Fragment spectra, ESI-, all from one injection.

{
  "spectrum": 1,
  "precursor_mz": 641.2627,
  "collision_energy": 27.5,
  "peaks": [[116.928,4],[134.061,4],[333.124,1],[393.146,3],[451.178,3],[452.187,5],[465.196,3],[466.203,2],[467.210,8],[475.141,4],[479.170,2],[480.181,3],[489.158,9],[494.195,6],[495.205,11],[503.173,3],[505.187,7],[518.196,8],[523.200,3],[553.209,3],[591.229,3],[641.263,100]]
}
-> Neutral losses: C6H10O4 to 495.205. Ranked ion formulas (unconfirmed): C35H37N4O8- (score 0.10, explains 92%). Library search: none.

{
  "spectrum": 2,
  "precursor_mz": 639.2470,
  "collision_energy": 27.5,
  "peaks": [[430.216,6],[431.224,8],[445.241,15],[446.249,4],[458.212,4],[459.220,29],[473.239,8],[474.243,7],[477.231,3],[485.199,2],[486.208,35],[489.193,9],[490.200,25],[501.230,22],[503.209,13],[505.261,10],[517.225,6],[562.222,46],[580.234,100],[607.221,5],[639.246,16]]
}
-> Ranked ion formulas (unconfirmed): C35H35N4O8- (score 0.10, explains 96%). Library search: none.

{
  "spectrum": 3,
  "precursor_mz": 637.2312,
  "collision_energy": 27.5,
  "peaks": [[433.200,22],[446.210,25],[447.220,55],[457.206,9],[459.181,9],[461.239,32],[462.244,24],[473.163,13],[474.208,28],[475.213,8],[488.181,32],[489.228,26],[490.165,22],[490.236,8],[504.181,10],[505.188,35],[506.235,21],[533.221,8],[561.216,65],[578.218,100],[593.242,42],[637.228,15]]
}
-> Neutral losses: CO2 to 593.242, C5H8O4 to 505.188. Formula: undetermined. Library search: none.

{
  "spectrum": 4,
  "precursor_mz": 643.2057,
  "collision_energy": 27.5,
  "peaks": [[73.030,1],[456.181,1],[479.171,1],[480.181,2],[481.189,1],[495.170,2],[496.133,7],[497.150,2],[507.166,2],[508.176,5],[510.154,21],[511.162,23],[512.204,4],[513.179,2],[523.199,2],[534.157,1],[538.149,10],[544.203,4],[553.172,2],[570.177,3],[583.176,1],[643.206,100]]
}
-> Tentative composition C33H31N4O10-.
Fragment ions: 479.171: C27H27O8-; 496.133: C31H18N3O4-; 497.150: C32H21N2O4-; 508.176: C31H26NO6-; 538.149: C26H24N3O10-; 553.172: C30H25N4O7- loss of C3H6O3; 570.177: C32H28NO9- loss of CH3N3O; 643.206: C33H31N4O10- (precursor)

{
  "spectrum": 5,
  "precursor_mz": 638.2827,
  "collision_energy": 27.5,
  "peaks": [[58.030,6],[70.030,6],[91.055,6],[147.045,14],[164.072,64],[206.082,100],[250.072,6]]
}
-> Tentative composition C31H44NO13-.
Fragment ions: 58.030: C2H4NO-; 70.030: C3H4NO-; 91.055: C7H7-; 147.045: C9H7O2-; 164.072: C9H10NO2-; 206.082: C11H12NO3-; 250.072: C12H12NO5-

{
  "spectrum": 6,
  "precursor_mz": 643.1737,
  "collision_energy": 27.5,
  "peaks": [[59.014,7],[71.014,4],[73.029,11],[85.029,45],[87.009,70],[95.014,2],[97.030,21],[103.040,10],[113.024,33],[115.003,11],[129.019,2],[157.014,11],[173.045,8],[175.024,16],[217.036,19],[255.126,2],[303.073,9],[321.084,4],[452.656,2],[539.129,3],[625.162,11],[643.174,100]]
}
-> [M-H]- of C24H36O20; a weak lead is CC1OC(O)C(OC2OC(C(=O)O)C(OC3OC(C)C(O)C(O)C3OC3OC(C(=O)O)=CC(O)C3O)C(O)C2O)C(O)C1O or something close to it.
Possible structures for C24H36O20 [M-H]- (probability): 0.34 CC1OC(O)C(OC2OC(C(=O)O)C(OC3OC(C)C(O)C(O)C3OC3OC(C(=O)O)=CC(O)C3O)C(O)C2O)C(O)C1O; 0.66 something else
Fragment ions: 59.014: C2H3O2-; 71.014: C3H3O2-; 73.029: C3H5O2-; 85.029: C4H5O2-; 87.009: C3H3O3-; 97.030: C5H5O2-; 103.040: C4H7O3-; 113.024: C5H5O3-; 115.003: C4H3O4-; 157.014: C6H5O5-; 173.045: C7H9O5-; 175.024: C6H7O6-; 217.036: C8H9O7-; 303.073: C12H15O9-; 321.084: C12H17O10-; 625.162: C24H33O19- loss of H2O; 643.174: C24H35O20- (precursor)

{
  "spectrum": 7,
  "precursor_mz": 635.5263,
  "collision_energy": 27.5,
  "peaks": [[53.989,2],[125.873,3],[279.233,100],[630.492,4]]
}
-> C39H71O6-; most likely C39H72O6 as [M-H]-. No structure assigned.
Fragment ions: 279.233: C18H31O2-

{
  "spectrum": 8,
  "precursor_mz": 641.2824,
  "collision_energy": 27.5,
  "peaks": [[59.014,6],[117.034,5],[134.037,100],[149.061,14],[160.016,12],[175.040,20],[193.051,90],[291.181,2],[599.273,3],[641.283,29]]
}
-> Ranked ion formulas (unconfirmed): C31H45O14- (score 0.64, explains 98%). Top candidate: [M-H]- of C31H46O14. If C31H45O14-: peaks explained: 193.051 C10H9O4-, 175.040 C10H7O3-, 149.061 C9H9O2-, 117.034 C8H5O-, 59.014 C2H3O2-. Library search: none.

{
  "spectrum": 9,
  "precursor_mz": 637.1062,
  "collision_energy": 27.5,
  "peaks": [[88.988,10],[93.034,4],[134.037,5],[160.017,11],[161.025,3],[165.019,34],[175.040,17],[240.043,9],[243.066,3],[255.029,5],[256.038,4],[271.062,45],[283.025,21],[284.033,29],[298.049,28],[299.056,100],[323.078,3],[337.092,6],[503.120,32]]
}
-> Ranked ion formulas (unconfirmed): C27H25O18- (score 0.63, explains 94%). Top candidate: [M-H]- of C27H26O18. If C27H25O18-: fragment formulas: 503.120 C24H23O12-, 299.056 C16H11O6-, 271.062 C15H11O5-, 175.040 C10H7O3-, 165.019 C8H5O4-, 88.988 C2HO4-. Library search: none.

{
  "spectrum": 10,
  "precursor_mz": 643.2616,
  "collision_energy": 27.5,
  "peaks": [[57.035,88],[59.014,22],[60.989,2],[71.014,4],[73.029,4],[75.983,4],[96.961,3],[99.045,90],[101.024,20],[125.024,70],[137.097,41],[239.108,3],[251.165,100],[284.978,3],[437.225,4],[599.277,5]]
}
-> Ranked ion formulas (unconfirmed): C30H43O15- (score 0.87, explains 84%). If C30H43O15-: main product ions: 251.165 C15H23O3-, 137.097 C9H13O-, 125.024 C6H5O3-, 101.024 C4H5O3-, 99.045 C5H7O2-, 73.029 C3H5O2-, 71.014 C3H3O2-, 59.014 C2H3O2-, 57.035 C3H5O-. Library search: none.

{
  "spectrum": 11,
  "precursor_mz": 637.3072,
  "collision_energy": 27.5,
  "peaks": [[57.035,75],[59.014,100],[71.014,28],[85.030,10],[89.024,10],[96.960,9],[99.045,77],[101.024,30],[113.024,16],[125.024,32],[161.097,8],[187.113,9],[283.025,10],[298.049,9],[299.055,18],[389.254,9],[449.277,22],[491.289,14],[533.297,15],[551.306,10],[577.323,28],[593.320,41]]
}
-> Tentative composition C29H49O15-.
Fragment ions: 57.035: C3H5O-; 59.014: C2H3O2-; 71.014: C3H3O2-; 85.030: C4H5O2-; 89.024: C3H5O3-; 99.045: C5H7O2-; 101.024: C4H5O3-; 113.024: C5H5O3-; 125.024: C6H5O3-; 161.097: C11H13O-; 187.113: C13H15O-; 389.254: C20H37O7-; 449.277: C22H41O9-; 533.297: C26H45O11-; 593.320: C28H49O13- loss of CO2

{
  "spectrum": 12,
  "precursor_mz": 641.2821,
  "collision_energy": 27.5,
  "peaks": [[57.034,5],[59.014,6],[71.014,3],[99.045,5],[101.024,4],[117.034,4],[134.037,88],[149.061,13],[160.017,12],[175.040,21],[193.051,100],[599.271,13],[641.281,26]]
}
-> Ranked ion formulas (unconfirmed): C31H45O14- (score 0.88, explains 96%). Top candidate: [M-H]- of C31H46O14. If C31H45O14-: fragments: 599.271 C29H43O13-, 193.051 C10H9O4-, 175.040 C10H7O3-, 149.061 C9H9O2-, 117.034 C8H5O-, 99.045 C5H7O2-, 59.014 C2H3O2-, 57.034 C3H5O-. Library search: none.

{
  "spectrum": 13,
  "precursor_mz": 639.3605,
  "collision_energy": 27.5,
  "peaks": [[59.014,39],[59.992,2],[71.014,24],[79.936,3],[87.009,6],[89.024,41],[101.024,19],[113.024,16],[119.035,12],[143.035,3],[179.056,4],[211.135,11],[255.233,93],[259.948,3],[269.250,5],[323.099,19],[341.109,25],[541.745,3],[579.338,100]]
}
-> C30H55O14-; most likely C28H52O12 as [M+CH3COO]-. No structure assigned.
Possible structures for C28H52O12 [M+CH3COO]- (probability): 0.06 alpha,alpha'-Trehalose 6-palmitate, CCCCCCCCCCCCCCCC(=O)OCC1OC(OC2OC(CO)C(O)C(O)C2O)C(O)C(O)C1O; 0.05 CCCCCCCCCCCCCCCC(=O)OC1C(CO)OC(OC2(CO)OC(CO)C(O)C2O)C(O)C1O; 0.89 something else
Fragment ions: 59.014: C2H3O2-; 71.014: C3H3O2-; 87.009: C3H3O3-; 89.024: C3H5O3-; 101.024: C4H5O3-; 113.024: C5H5O3-; 119.035: C4H7O4-; 179.056: C6H11O6-; 211.135: C12H19O3-; 255.233: C16H31O2-; 269.250: C17H33O2-; 323.099: C12H19O10-; 341.109: C12H21O11-; 579.338: C28H51O12- loss of C2H4O2

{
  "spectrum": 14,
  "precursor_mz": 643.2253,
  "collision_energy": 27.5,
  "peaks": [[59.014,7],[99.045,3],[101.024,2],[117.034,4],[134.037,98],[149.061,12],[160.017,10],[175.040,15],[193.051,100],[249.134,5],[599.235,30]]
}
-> C29H39O16-; most likely C29H40O16 as [M-H]-. No structure assigned.
Fragment ions: 59.014: C2H3O2-; 134.037: C8H6O2-•; 149.061: C9H9O2-; 175.040: C10H7O3-; 193.051: C10H9O4-; 599.235: C28H39O14- loss of CO2

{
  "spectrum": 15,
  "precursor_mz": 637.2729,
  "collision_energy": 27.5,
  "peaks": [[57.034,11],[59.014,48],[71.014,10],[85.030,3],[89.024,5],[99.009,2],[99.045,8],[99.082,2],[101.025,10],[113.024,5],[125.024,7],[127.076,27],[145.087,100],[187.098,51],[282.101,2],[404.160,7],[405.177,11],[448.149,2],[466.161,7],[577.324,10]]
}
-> Fragments with one fitting formula: 145.087 C7H13O3-, 127.076 C7H11O2-, 125.024 C6H5O3-, 113.024 C5H5O3-, 101.025 C4H5O3-, 99.045 C5H7O2-, 71.014 C3H3O2-, 59.014 C2H3O2-, 57.034 C3H5O-. Ranked ion formulas (unconfirmed): C29H41N4O12- (score 0.08, explains 95%). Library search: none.

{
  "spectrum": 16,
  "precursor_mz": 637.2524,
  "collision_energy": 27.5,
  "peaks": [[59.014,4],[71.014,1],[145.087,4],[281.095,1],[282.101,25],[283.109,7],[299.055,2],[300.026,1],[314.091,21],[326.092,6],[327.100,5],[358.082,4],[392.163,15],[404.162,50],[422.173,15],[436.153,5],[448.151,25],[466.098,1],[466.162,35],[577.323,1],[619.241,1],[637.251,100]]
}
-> Fragments with one fitting formula: 59.014 C2H3O2-. Ranked ion formulas (unconfirmed): C32H37N4O10- (score 0.11, explains 92%). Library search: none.

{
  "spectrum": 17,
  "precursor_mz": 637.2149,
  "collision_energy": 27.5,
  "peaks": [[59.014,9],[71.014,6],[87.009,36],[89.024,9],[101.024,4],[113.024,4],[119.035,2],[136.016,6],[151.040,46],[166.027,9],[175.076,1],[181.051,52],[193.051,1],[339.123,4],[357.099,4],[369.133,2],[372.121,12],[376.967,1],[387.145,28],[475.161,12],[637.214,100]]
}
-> Tentative composition C30H37O15-.
Fragment ions: 59.014: C2H3O2-; 71.014: C3H3O2-; 87.009: C3H3O3-; 89.024: C3H5O3-; 101.024: C4H5O3-; 113.024: C5H5O3-; 119.035: C4H7O4-; 136.016: C7H4O3-•; 151.040: C8H7O3-; 166.027: C8H6O4-•; 181.051: C9H9O4-; 357.099: C19H17O7-; 372.121: C20H20O7-•; 387.145: C21H23O7-; 475.161: C24H27O10-; 637.214: C30H37O15- (precursor)

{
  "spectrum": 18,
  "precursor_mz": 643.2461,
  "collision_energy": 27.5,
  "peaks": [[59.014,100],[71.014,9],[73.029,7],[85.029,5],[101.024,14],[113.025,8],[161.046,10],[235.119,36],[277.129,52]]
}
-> Tentative composition C26H43O18-.
Fragment ions: 59.014: C2H3O2-; 71.014: C3H3O2-; 73.029: C3H5O2-; 85.029: C4H5O2-; 101.024: C4H5O3-; 113.025: C5H5O3-; 161.046: C6H9O5-; 235.119: C10H19O6-; 277.129: C12H21O7-

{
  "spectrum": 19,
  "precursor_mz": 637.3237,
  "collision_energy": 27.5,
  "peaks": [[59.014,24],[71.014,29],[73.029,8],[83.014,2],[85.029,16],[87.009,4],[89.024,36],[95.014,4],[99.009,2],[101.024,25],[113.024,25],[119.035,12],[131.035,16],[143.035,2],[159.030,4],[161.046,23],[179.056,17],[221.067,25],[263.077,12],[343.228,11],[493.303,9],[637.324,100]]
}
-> C33H49O12-; most likely C33H50O12 as [M-H]-. No structure assigned.
Fragment ions: 59.014: C2H3O2-; 71.014: C3H3O2-; 73.029: C3H5O2-; 83.014: C4H3O2-; 85.029: C4H5O2-; 87.009: C3H3O3-; 89.024: C3H5O3-; 95.014: C5H3O2-; 99.009: C4H3O3-; 101.024: C4H5O3-; 113.024: C5H5O3-; 119.035: C4H7O4-; 131.035: C5H7O4-; 143.035: C6H7O4-; 159.030: C6H7O5-; 161.046: C6H9O5-; 179.056: C6H11O6-; 221.067: C8H13O7-; 263.077: C10H15O8-; 343.228: C22H31O3-; 637.324: C33H49O12- (precursor)

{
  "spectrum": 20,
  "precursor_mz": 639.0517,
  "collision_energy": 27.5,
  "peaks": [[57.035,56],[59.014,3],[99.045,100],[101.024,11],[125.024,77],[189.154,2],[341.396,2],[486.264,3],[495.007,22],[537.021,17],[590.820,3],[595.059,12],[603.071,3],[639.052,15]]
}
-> Fragments with one fitting formula: 125.024 C6H5O3-, 101.024 C4H5O3-, 99.045 C5H7O2-, 57.035 C3H5O-. Formula: undetermined. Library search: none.

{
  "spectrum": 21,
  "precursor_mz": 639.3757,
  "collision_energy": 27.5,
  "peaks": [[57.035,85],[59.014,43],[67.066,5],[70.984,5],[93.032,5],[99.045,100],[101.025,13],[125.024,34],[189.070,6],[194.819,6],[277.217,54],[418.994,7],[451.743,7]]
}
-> Ranked ion formulas (unconfirmed): C34H55O11- (score 0.83, explains 71%); C35H51N4O7- (score 0.09, explains 71%). If C34H55O11-: assigned ions: 277.217 C18H29O2-, 125.024 C6H5O3-, 101.025 C4H5O3-, 99.045 C5H7O2-, 59.014 C2H3O2-, 57.035 C3H5O-. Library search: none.

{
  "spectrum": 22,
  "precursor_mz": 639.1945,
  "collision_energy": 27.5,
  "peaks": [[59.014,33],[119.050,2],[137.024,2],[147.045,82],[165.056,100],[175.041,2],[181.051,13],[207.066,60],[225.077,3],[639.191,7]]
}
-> C29H35O16-; most likely C28H34O14 as [M+HCOO]-. No structure assigned.
Fragment ions: 59.014: C2H3O2-; 147.045: C9H7O2-; 165.056: C9H9O3-; 181.051: C9H9O4-; 207.066: C11H11O4-; 639.191: C29H35O16- (precursor)

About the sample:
Source given for the study: Astragalus membranaceus
Acquired on: Q Exactive
Study: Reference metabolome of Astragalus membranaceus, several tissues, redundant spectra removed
